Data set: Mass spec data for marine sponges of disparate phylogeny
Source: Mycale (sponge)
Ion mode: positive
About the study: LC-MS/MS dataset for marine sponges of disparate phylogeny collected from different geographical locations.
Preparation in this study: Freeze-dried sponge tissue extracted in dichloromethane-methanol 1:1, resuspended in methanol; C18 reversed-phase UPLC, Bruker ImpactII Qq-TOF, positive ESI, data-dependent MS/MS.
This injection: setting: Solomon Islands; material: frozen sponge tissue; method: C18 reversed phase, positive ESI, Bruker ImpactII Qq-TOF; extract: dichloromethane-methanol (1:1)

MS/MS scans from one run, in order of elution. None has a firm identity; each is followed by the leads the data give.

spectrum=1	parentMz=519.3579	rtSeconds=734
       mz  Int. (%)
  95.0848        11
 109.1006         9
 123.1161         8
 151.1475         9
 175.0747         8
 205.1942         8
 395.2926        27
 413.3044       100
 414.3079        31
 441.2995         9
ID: Fragments with one fitting formula: 109.1006 C8H13+.

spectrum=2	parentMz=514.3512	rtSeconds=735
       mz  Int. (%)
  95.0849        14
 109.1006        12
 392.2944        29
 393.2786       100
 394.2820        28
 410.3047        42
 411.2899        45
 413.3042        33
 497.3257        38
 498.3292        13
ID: Likely formula C31H47NO5 ([M+H]+, ion C31H48NO5+). Estimated probability 0.80.
Annotated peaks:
- 497.3257 C31H45O5+ loss of NH3
- 413.3042 C27H41O3+ loss of C4H7NO2
- 411.2899 C27H39O3+ loss of C4H9NO2
- 410.3047 C27H40NO2+ loss of C4H8O3
- 393.2786 C27H37O2+ loss of C4H11NO3
- 392.2944 C27H38NO+ loss of C4H10O4
- 109.1006 C8H13+
- 95.0849 C7H11+

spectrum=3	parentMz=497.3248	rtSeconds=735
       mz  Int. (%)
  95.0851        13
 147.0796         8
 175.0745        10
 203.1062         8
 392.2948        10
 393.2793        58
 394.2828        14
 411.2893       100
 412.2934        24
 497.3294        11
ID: Tentative composition C31H45O5+. Estimated probability 0.76.
Annotated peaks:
- 497.3294 C31H45O5+ (precursor)
- 411.2893 C27H39O3+ loss of C4H6O2
- 393.2793 C27H37O2+ loss of C4H8O3
- 203.1062 C13H15O2+
- 175.0745 C11H11O2+
- 147.0796 C10H11O+
- 95.0851 C7H11+
Ranked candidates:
- Coronalolide methyl ester, C=C1C(=O)OC2CC3C4(C)CCC(C(C)CCC=C(C)C=O)C4(C)CCC34CC4(CCC(=O)OC)C12 as [M+H]+, p=0.09
- CC(O)CC(=O)OC1CC2C3(C)CCCC4(CC4C)C3CCC2(C)C2CC(O)C3=C(C(=O)OC3C)C12C as [M+H-H2O]+, p=0.04
- none of these, p=0.87

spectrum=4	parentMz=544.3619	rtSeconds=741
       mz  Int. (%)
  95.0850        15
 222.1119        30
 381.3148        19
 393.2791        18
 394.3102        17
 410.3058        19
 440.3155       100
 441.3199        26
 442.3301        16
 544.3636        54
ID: Fragments with one fitting formula: 95.0850 C7H11+. Formula candidates: C32H50NO6+ (100% of fragment height).

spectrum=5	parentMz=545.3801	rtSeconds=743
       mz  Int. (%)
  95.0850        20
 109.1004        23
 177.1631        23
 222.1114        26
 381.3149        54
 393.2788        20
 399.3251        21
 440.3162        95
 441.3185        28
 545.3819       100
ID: Fragments with one fitting formula: 95.0850 C7H11+.

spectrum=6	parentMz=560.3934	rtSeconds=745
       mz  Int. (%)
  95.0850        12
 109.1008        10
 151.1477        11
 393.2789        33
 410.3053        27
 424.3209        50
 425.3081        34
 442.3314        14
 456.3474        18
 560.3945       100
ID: Fragments with one fitting formula: 109.1008 C8H13+, 95.0850 C7H11+.

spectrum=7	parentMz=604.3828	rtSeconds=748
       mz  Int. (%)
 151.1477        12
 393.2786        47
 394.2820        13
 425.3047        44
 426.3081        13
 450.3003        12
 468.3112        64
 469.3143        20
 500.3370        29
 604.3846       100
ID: Likely formula C34H53NO8 ([M+H]+, ion C34H54NO8+). Estimated probability 0.85.
Annotated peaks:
- 604.3846 C34H54NO8+ (precursor)
- 500.3370 C30H46NO5+ loss of C4H8O3
- 468.3112 C29H42NO4+ loss of C5H12O4
- 425.3047 C28H41O3+ loss of C6H13NO5
- 393.2786 C27H37O2+

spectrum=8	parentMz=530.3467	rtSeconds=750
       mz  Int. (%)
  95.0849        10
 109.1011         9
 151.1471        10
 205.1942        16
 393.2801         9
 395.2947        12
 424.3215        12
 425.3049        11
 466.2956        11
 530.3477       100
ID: Tentative composition C31H48NO6+. Estimated probability 0.51.
Annotated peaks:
- 530.3477 C31H48NO6+ (precursor)
- 466.2956 C29H40NO4+ loss of C2H8O2
- 425.3049 C28H41O3+ loss of C3H7NO3
- 424.3215 C28H42NO2+ loss of C3H6O4
- 395.2947 C27H39O2+ loss of C4H9NO4
- 393.2801 C27H37O2+ loss of C4H11NO4
- 109.1011 C8H13+
- 95.0849 C7H11+

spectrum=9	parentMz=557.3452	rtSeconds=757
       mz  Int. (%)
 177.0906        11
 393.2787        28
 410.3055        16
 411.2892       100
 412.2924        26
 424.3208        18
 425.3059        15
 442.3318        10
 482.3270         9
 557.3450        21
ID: Tentative composition C33H49O7+. Estimated probability 0.88.
Annotated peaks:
- 557.3450 C33H49O7+ (precursor)
- 425.3059 C28H41O3+ loss of C5H8O4
- 411.2892 C27H39O3+ loss of C6H10O4
- 393.2787 C27H37O2+ loss of C6H12O5
- 177.0906 C11H13O2+

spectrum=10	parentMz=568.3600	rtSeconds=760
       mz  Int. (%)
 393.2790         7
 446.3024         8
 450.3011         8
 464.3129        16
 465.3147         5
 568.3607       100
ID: Likely formula C32H51NO6 ([M+Na]+, ion C32H51NNaO6+). This ion alone may not settle the call. Estimated probability 0.77.
Annotated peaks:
- 568.3607 C32H51NNaO6+ (precursor)
- 450.3011 C29H40NO3+ loss of C3H11NaO3
- 393.2790 C27H37O2+ loss of C5H14NNaO4

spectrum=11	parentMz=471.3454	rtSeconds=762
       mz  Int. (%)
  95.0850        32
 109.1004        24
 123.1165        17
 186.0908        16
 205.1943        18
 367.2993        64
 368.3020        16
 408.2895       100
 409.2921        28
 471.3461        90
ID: Ion formula C30H47O4+; adduct and structure open. Estimated probability 1.00.
Annotated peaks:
- 471.3461 C30H47O4+ (precursor)
- 367.2993 C26H39O+ loss of C4H8O3
- 109.1004 C8H13+
- 95.0850 C7H11+

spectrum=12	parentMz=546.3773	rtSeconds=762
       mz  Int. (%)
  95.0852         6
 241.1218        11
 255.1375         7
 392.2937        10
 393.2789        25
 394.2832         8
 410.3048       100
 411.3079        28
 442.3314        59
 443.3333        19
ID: Likely formula C32H51NO6 ([M+H]+, ion C32H52NO6+). Estimated probability 0.83.
Annotated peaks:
- 442.3314 C28H44NO3+ loss of C4H8O3
- 410.3048 C27H40NO2+ loss of C5H12O4
- 255.1375 C17H19O2+
- 241.1218 C16H17O2+
- 95.0852 C7H11+

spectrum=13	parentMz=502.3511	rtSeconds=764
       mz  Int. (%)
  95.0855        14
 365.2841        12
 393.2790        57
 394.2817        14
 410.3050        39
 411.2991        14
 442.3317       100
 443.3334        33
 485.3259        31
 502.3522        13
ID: Likely formula C30H47NO5 ([M+H]+, ion C30H48NO5+). Estimated probability 0.89.
Annotated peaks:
- 502.3522 C30H48NO5+ (precursor)
- 485.3259 C30H45O5+ loss of NH3
- 442.3317 C28H44NO3+ loss of C2H4O2
- 410.3050 C27H40NO2+ loss of C3H8O3
- 393.2790 C27H37O2+ loss of C3H11NO3
- 365.2841 C26H37O+ loss of C4H11NO4
- 95.0855 C7H11+

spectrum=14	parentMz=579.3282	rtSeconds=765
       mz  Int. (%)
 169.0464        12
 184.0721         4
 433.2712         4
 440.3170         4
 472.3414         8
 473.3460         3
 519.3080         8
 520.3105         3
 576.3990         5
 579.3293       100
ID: Precursor loses C2H4O2 to 519.3080, C6H10O4 to 433.2712.

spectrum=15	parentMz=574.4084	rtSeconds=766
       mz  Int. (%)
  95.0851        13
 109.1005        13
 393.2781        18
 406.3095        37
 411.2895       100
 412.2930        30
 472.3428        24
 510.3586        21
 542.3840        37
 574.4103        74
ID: Tentative composition C34H56NO6+. Estimated probability 0.79.
Annotated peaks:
- 574.4103 C34H56NO6+ (precursor)
- 542.3840 C33H52NO5+ loss of CH4O
- 510.3586 C32H48NO4+ loss of C2H8O2
- 472.3428 C29H46NO4+ loss of C5H10O2
- 411.2895 C27H39O3+ loss of C7H17NO3
- 109.1005 C8H13+
- 95.0851 C7H11+

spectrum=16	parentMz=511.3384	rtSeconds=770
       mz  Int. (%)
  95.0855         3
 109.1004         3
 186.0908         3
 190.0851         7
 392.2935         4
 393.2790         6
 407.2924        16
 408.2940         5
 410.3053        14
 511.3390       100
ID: Fragments with one fitting formula: 109.1004 C8H13+, 95.0855 C7H11+.

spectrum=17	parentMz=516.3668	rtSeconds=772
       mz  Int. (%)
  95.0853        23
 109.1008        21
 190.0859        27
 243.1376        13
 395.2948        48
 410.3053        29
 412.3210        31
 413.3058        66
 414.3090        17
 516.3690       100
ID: Tentative composition C31H50NO5+. This ion alone may not settle the call. Estimated probability 0.86.
Annotated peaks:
- 516.3690 C31H50NO5+ (precursor)
- 413.3058 C27H41O3+ loss of C4H9NO2
- 412.3210 C27H42NO2+ loss of C4H8O3
- 410.3053 C27H40NO2+ loss of C4H10O3
- 395.2948 C27H39O2+ loss of C4H11NO3
- 243.1376 C16H19O2+
- 190.0859 C11H12NO2+
- 109.1008 C8H13+
- 95.0853 C7H11+

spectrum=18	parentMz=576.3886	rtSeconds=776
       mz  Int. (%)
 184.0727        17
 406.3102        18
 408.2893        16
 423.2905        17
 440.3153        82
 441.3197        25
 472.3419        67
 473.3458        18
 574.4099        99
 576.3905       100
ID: No annotation.

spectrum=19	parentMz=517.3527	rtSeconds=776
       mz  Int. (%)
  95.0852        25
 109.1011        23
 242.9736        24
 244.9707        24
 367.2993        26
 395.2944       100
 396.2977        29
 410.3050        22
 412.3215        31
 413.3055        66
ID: Likely formula C31H48O6 ([M+H]+, ion C31H49O6+). Estimated probability 0.74.
Annotated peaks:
- 413.3055 C27H41O3+ loss of C4H8O3
- 395.2944 C27H39O2+ loss of C4H10O4
- 367.2993 C26H39O+ loss of C5H10O5
- 109.1011 C8H13+
- 95.0852 C7H11+

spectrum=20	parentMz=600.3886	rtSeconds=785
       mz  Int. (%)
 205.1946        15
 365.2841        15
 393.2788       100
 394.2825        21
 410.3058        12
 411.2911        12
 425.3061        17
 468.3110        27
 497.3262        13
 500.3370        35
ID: Tentative composition C35H54NO7+. This ion alone may not settle the call. Estimated probability 0.89.
Annotated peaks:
- 500.3370 C30H46NO5+ loss of C5H8O2
- 497.3262 C31H45O5+ loss of C4H9NO2
- 468.3110 C29H42NO4+ loss of C6H12O3
- 425.3061 C28H41O3+ loss of C7H13NO4
- 411.2911 C27H39O3+ loss of C8H15NO4
- 410.3058 C27H40NO2+ loss of C8H14O5
- 393.2788 C27H37O2+
- 365.2841 C26H37O+

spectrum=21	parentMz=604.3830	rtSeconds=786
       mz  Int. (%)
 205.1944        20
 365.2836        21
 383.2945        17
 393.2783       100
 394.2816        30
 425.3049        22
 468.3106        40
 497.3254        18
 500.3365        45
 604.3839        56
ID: Likely formula C34H53NO8 ([M+H]+, ion C34H54NO8+). Estimated probability 0.85.
Annotated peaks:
- 604.3839 C34H54NO8+ (precursor)
- 500.3365 C30H46NO5+ loss of C4H8O3
- 497.3254 C31H45O5+ loss of C3H9NO3
- 468.3106 C29H42NO4+ loss of C5H12O4
- 425.3049 C28H41O3+ loss of C6H13NO5
- 393.2783 C27H37O2+
- 383.2945 C26H39O2+
- 365.2836 C26H37O+

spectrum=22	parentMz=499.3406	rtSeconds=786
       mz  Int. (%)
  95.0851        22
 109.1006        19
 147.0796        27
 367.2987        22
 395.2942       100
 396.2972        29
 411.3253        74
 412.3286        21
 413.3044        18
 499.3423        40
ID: Likely formula C31H46O5 ([M+H]+, ion C31H47O5+). Estimated probability 0.85.
Annotated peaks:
- 499.3423 C31H47O5+ (precursor)
- 413.3044 C27H41O3+ loss of C4H6O2
- 411.3253 C28H43O2+ loss of C3H4O3
- 395.2942 C27H39O2+ loss of C4H8O3
- 367.2987 C26H39O+ loss of C5H8O4
- 147.0796 C10H11O+
- 109.1006 C8H13+
- 95.0851 C7H11+

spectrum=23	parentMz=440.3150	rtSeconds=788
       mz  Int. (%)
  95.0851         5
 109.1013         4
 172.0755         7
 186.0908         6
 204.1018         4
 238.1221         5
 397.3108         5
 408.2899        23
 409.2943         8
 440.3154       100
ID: Likely formula C28H41NO3 ([M+H]+, ion C28H42NO3+). Estimated probability 0.73.
Annotated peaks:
- 440.3154 C28H42NO3+ (precursor)
- 408.2899 C27H38NO2+ loss of CH4O
- 397.3108 C27H41O2+ loss of HNCO
- 238.1221 C16H16NO+
- 204.1018 C12H14NO2+
- 186.0908 C12H12NO+
- 172.0755 C11H10NO+
- 109.1013 C8H13+
- 95.0851 C7H11+

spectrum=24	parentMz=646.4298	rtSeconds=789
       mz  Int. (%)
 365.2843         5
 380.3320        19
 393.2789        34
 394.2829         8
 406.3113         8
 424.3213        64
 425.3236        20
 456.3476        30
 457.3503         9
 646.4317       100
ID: Formula candidates: C37H60NO8+ (97% of fragment height).

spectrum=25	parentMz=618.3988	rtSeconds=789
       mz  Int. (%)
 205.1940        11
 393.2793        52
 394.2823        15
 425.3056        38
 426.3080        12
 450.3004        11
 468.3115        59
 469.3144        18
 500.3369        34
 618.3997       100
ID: Likely formula C35H55NO8 ([M+H]+, ion C35H56NO8+). Estimated probability 0.82.
Annotated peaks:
- 618.3997 C35H56NO8+ (precursor)
- 500.3369 C30H46NO5+ loss of C5H10O3
- 468.3115 C29H42NO4+ loss of C6H14O4
- 425.3056 C28H41O3+ loss of C7H15NO5
- 393.2793 C27H37O2+

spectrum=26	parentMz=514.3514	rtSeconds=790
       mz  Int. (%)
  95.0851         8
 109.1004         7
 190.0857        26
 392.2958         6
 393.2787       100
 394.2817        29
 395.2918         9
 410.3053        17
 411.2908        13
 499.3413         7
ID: Likely formula C31H47NO5 ([M+H]+, ion C31H48NO5+). Estimated probability 0.78.
Annotated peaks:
- 410.3053 C27H40NO2+ loss of C4H8O3
- 395.2918 C27H39O2+ loss of C4H9NO3
- 393.2787 C27H37O2+ loss of C4H11NO3
- 392.2958 C27H38NO+ loss of C4H10O4
- 190.0857 C11H12NO2+
- 109.1004 C8H13+
- 95.0851 C7H11+

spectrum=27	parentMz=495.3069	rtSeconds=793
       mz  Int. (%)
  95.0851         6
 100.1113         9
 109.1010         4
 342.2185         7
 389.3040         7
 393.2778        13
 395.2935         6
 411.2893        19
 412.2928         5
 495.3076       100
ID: Fragments with one fitting formula: 109.1010 C8H13+, 100.1113 C6H14N+, 95.0851 C7H11+.

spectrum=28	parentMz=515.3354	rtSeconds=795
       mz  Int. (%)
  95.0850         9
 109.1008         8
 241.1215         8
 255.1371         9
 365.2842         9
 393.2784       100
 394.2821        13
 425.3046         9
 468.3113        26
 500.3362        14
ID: Likely formula C31H46O6 ([M+H]+, ion C31H47O6+). Estimated probability 0.79.
Annotated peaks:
- 425.3046 C28H41O3+ loss of C3H6O3
- 393.2784 C27H37O2+ loss of C4H10O4
- 365.2842 C26H37O+ loss of C5H10O5
- 255.1371 C17H19O2+
- 241.1215 C16H17O2+
- 109.1008 C8H13+
- 95.0850 C7H11+
Ranked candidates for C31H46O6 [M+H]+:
- CCC1(C)CCCC2(C)C1CCC1(C)C2CC(OC(=O)CC(C)O)C2(C)C3=C(C=CC12)C(C)(O)OC3=O (in silico), p=0.07
- CC(O)CC(=O)OC1CC2C3(C)CCCC4(CC4C)C3CCC2(C)C2CC(O)C3=C(C(=O)OC3C)C12C, p=0.04
- none of these, p=0.89

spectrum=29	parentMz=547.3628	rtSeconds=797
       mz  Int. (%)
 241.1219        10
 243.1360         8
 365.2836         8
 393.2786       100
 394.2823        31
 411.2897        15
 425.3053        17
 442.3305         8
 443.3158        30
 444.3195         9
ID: Likely formula C32H50O7 ([M+H]+, ion C32H51O7+). Much of the strong signal is not assigned to this ion.

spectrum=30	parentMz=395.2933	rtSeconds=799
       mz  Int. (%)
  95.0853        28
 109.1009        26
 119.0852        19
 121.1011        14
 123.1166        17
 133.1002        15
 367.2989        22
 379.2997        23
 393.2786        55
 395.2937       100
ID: Tentative composition C27H39O2+. Estimated probability 0.69.
Annotated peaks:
- 395.2937 C27H39O2+ (precursor)
- 367.2989 C26H39O+ loss of CO
- 133.1002 C10H13+
- 119.0852 C9H11+
- 109.1009 C8H13+
- 95.0853 C7H11+

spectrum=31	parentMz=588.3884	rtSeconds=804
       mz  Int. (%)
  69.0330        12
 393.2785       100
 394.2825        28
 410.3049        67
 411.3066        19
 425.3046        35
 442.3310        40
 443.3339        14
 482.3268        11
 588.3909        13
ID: Tentative composition C34H54NO7+. Estimated probability 0.65.
Annotated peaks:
- 588.3909 C34H54NO7+ (precursor)
- 482.3268 C30H44NO4+ loss of C4H10O3
- 442.3310 C28H44NO3+ loss of C6H10O4
- 425.3046 C28H41O3+ loss of C6H13NO4
- 410.3049 C27H40NO2+ loss of C7H14O5
- 393.2785 C27H37O2+ loss of C7H17NO5
- 69.0330 C4H5O+

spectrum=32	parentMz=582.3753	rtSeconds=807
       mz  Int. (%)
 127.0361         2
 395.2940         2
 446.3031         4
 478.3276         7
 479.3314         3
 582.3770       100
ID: Likely formula C33H53NO6 ([M+Na]+, ion C33H53NNaO6+). This ion alone may not settle the call. Estimated probability 0.73.
Annotated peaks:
- 582.3770 C33H53NNaO6+ (precursor)
- 127.0361 C4H8NaO3+

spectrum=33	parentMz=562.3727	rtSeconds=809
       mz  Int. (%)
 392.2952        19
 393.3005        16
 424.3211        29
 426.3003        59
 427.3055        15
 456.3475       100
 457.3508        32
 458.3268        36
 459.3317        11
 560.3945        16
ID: Formula candidates: C32H52NO7+ (87% of fragment height). Under C32H52NO7+: main product ions: 458.3268 C28H44NO4+, 456.3475 C29H46NO3+, 426.3003 C27H40NO3+, 424.3211 C28H42NO2+, 393.3005 C24H41O4+.

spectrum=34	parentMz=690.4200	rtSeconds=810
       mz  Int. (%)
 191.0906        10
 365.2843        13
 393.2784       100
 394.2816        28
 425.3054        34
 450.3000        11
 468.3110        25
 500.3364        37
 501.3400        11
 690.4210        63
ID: Formula candidates: C38H60NO10+ (100% of fragment height).
